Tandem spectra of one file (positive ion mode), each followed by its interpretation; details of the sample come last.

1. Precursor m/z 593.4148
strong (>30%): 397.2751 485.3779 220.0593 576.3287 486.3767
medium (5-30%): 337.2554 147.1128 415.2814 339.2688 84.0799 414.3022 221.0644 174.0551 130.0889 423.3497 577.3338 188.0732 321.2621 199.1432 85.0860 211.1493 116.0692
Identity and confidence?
Fragments with one fitting formula: 130.0889 C6H12NO2+, 84.0799 C5H10N+. Observed at 333 s.

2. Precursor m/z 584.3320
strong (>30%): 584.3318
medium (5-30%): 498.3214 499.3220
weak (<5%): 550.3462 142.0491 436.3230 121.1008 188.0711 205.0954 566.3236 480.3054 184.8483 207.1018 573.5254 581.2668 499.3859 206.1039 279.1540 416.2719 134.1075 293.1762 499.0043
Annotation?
Formula candidates: C30H51NO8P+ (score 0.33, explains 82%). Losses from the precursor: H2S to 550.3462. Observed at 384 s.

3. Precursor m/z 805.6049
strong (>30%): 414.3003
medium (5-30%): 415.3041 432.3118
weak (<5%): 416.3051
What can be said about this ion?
Tentative composition C48H82N2NaO6+. Estimated probability 0.62. Observed at 332 s.

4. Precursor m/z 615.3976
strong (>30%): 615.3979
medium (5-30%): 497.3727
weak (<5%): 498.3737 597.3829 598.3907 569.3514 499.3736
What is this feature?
Tentative composition C33H56N2NaO7+. Estimated probability 0.58. Observed at 352 s.
Peaks: 569.3514 C32H50NaO7+ loss of CH6N2; 615.3979 C33H56N2NaO7+ (precursor)

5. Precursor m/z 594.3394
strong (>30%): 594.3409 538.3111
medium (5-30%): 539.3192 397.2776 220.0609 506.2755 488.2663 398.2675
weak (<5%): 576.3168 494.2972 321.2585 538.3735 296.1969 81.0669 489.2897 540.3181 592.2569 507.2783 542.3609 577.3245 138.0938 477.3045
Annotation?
Tentatively Ldopa-udca, CC(CCC(=O)NC(Cc1ccc(O)c(O)c1)C(=O)O)C1CCC2C3C(O)CC4CC(O)CCC4(C)C3CCC12C or a related isomer (C33H49NO7, [M+Na]+). This scan alone may not settle the call. Estimated probability 0.68. Observed at 324 s.
Ranked candidates for C33H49NO7 [M+Na]+: Ldopa-udca, CC(CCC(=O)NC(Cc1ccc(O)c(O)c1)C(=O)O)C1CCC2C3C(O)CC4CC(O)CCC4(C)C3CCC12C, p=24%; none of these, p=76%
Peaks: 138.0938 C8H12NO+; 494.2972 C30H40NO5+; 538.3111 C30H45NNaO6+ loss of C3H4O; 594.3409 C33H49NNaO7+ (precursor)

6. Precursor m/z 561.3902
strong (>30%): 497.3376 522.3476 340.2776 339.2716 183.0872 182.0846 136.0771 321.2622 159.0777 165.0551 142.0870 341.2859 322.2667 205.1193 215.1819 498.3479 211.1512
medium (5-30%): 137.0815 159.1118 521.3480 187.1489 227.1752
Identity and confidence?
Formula candidates: C32H53N2O6+ (score 0.39, explains 93%). Observed at 348 s.

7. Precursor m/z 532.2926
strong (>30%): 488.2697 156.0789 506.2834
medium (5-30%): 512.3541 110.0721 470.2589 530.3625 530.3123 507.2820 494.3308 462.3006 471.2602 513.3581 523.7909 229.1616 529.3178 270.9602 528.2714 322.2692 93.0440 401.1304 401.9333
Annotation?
Formula candidates: C29H42NO8+ (score 0.09, explains 59%). Observed at 322 s.

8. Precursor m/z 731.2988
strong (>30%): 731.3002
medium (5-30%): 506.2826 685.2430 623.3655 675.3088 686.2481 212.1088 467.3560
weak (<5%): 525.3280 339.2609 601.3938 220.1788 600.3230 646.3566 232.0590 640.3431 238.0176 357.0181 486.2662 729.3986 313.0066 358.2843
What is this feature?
Losses from the precursor: C2H7N to 686.2481. Observed at 349 s.

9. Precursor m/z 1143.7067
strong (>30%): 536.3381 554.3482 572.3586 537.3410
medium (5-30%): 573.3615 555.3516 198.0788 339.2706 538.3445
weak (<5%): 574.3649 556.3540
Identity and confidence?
The ion is C66H99N2O14+. Some main peaks are unassigned, so the spectrum may be mixed. Observed at 326 s.

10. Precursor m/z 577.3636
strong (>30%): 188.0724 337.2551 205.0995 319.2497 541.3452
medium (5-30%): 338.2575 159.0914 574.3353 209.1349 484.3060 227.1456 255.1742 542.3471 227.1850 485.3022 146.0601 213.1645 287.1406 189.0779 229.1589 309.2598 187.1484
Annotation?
[M+H-H2O]+ of C35H50N2O6; probably Trp-CA, CC(CCC(=O)NC(Cc1c[nH]c2ccccc12)C(=O)O)C1CCC2C3C(O)CC4CC(O)CCC4(C)C3CC(O)C12C or a near isomer. Class: Steroids and steroid derivatives. Estimated probability 0.84. Observed at 361 s.
Ranked candidates: Trp-CA, CC(CCC(=O)NC(Cc1c[nH]c2ccccc12)C(=O)O)C1CCC2C3C(O)CC4CC(O)CCC4(C)C3CC(O)C12C as [M+H-H2O]+, p=45%; CC(CCC(=O)NC(Cc1c[nH]c2ccccc12)C(=O)O)C1CCC2C3CCC4CC(=O)CCC4(C)C3CC(O)C12C as [M+H]+ (in silico), p=5%; CC(CCC(=O)n1cc(CC(N)C(=O)O)c2ccccc21)C1CCC2C3C(O)CC4CC(O)CCC4(C)C3CC(O)C12C as [M+H-H2O]+, p=4%; none of these, p=46%
Peaks: 146.0601 C9H8NO+; 159.0914 C10H11N2+; 187.1484 C14H19+; 188.0724 C11H10NO2+; 205.0995 C11H13N2O2+; 209.1349 C16H17+; 213.1645 C16H21+; 227.1456 C16H19O+; 229.1589 C16H21O+; 287.1406 C16H19N2O3+; 309.2598 C23H33+; 319.2497 C17H35O5+; 337.2551 C24H33O+; 484.3060 C29H42NO5+ loss of C6H7N; 485.3022 C28H41N2O5+ loss of C7H8; 541.3452 C35H45N2O3+ loss of 2 H2O

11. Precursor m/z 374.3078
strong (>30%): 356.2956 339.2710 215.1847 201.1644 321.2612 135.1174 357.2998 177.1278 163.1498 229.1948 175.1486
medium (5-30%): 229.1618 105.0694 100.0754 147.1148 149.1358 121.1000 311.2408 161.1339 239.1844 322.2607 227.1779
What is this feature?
Tentative composition C24H40NO2+. Estimated probability 0.70. Observed at 331 s.
Peaks: 100.0754 C5H10NO+; 105.0694 C8H9+; 121.1000 C9H13+; 135.1174 C10H15+; 161.1339 C12H17+; 163.1498 C12H19+; 175.1486 C13H19+; 177.1278 C12H17O+; 201.1644 C15H21+; 229.1618 C16H21O+; 229.1948 C17H25+; 311.2408 C22H31O+ loss of C2H9NO; 321.2612 C24H33+ loss of 2 H2O + NH3; 339.2710 C24H35O+ loss of H2O + NH3; 356.2956 C24H38NO+ loss of H2O

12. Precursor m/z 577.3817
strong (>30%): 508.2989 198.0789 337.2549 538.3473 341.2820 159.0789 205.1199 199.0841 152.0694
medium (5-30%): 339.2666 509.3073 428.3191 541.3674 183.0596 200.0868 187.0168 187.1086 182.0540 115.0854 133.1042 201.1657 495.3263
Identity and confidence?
Losses from the precursor: 2 H2O to 541.3674. Fragments with one fitting formula: 115.0854 C5H11N2O+. Observed at 335 s.

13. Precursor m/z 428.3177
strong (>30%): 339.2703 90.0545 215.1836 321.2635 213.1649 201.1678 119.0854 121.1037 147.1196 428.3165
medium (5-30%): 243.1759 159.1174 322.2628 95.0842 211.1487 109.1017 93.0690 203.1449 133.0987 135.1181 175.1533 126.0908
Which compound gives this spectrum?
Fragments with one fitting formula: 121.1037 C9H13+, 90.0545 C3H8NO2+. Observed at 334 s.

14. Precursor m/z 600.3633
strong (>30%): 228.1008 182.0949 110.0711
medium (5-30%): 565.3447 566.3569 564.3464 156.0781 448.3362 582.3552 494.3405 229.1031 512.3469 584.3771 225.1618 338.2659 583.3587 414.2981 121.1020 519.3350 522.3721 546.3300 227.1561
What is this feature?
Formula candidates: C33H50N3O7+ (score 0.12, explains 94%); C31H51N3NaO7+ (score 0.11, explains 94%). Losses from the precursor: H2O to 582.3552, 2 H2O to 564.3464. Observed at 334 s.

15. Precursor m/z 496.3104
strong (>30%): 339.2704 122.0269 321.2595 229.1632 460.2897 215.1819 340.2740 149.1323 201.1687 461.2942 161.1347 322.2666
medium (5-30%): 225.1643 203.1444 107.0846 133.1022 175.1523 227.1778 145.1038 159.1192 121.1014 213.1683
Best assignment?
Tentatively Cys-UDCA, CC(CCC(=O)NC(CS)C(=O)O)C1CCC2C3C(O)CC4CC(O)CCC4(C)C3CCC12C or a related isomer (C27H45NO5S, [M+H]+). Class: Steroids and steroid derivatives. Estimated probability 0.57. Observed at 350 s.
Peaks: 107.0846 C8H11+; 121.1014 C9H13+; 122.0269 C3H8NO2S+; 133.1022 C10H13+; 149.1323 C11H17+; 159.1192 C12H15+; 161.1347 C12H17+; 175.1523 C10H23S+; 201.1687 C12H25S+; 203.1444 C14H19O+; 213.1683 C13H25S+; 225.1643 C17H21+; 229.1632 C13H25OS+; 460.2897 C27H42NO3S+ loss of 2 H2O

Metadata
Mass spectrometer: maXis
Sample: run type: standard; material: synthetic conjugated bile acid mixture (bile acids CA, CDCA, DCA, HDCA, UDCA, muricholic acids with amino acids); method: maXis Q-ToF LC-MS/MS
Dataset: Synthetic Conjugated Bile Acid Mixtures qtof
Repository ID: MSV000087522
